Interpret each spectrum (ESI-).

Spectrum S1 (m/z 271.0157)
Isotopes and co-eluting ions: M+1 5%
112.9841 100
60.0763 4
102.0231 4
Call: Likely inorganic or metal-containing ion. This scan alone may not settle the call. (p = 0.78). tR 1434 s. Collision energy 21.5.

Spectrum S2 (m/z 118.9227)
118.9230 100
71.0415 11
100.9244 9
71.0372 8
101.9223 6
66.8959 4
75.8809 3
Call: Likely inorganic or metal-containing ion. This scan alone may not settle the call. (p = 0.78) The spectrum may be mixed. tR 1434 s. Collision energy 21.5.

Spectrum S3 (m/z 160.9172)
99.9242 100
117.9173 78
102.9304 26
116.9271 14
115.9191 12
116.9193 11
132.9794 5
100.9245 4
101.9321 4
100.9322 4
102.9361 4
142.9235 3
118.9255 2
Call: Likely inorganic or metal-containing ion. (p = 0.80) The spectrum may be mixed. tR 1434 s. Collision energy 21.5.

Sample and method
Organism or sample type: Solanum lycopersicum
Acquired on: Thermo Q Exactive Plus Orbitrap
Run details: material: roots; extract: isopropanol/chloroform/methanol lipid extraction; treatment: control (no waterlogging); method: C30 reversed phase, negative mode; strain: Moneymaker
Dataset: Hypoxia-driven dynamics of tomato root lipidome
